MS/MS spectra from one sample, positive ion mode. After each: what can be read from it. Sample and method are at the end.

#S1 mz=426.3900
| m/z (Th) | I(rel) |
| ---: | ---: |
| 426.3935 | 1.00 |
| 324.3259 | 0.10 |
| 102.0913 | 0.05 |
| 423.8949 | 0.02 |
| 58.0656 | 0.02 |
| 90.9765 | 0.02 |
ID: By mass alone: 102.0913 C5H12NO+, 58.0656 C3H8N+. Formula: undetermined. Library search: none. Elutes at 6.9 min.

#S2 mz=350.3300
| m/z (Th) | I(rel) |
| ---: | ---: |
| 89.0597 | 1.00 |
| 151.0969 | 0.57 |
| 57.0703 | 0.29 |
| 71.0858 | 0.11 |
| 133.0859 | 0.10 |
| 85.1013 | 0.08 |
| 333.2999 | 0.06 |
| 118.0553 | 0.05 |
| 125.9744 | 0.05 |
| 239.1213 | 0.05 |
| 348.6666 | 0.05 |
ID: By mass alone: 133.0859 C6H13O3+, 89.0597 C4H9O2+, 85.1013 C6H13+, 71.0858 C5H11+, 57.0703 C4H9+. Possible markers: 89.0597 (polyethylene glycol unit). Formula: undetermined. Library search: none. Elutes at 7.4 min.

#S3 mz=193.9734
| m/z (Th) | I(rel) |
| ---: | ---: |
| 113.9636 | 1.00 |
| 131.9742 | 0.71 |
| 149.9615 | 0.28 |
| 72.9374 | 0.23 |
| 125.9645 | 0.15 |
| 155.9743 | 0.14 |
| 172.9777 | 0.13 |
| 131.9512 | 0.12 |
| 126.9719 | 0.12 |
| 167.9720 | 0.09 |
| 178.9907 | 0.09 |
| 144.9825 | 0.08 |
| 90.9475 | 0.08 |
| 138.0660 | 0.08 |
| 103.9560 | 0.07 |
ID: Likely inorganic or metal-containing ion. Elutes at 6.5 min.

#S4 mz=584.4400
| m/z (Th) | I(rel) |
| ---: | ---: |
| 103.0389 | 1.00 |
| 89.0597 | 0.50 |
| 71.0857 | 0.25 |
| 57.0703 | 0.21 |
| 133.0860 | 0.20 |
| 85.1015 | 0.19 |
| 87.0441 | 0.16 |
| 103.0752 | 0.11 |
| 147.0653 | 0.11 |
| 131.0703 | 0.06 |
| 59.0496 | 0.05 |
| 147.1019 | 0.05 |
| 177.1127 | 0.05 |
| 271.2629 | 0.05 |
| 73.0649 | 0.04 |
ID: By mass alone: 133.0860 C6H13O3+, 103.0389 C4H7O3+, 89.0597 C4H9O2+, 71.0857 C5H11+, 57.0703 C4H9+. Possible markers: 133.0860 (polyethylene glycol unit), 89.0597 (polyethylene glycol unit). Formula: undetermined. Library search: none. Elutes at 7.3 min.

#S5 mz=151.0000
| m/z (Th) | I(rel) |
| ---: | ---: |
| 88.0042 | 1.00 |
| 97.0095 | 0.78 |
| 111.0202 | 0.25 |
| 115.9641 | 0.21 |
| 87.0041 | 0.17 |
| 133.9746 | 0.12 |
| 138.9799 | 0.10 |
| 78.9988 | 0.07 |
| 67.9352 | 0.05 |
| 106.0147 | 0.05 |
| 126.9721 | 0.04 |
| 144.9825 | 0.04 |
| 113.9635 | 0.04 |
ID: Mass differences fit NH3 to 133.9746, H2O + NH3 to 115.9641. Formula: undetermined. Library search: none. Elutes at 7.7 min.

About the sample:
Source: Homo sapiens
Acquired on: Q Exactive
Preparation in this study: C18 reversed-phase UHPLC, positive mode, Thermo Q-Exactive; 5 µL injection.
Time: waking
Method: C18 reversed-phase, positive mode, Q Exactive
Title: SEED - - part 1 Jan 2018
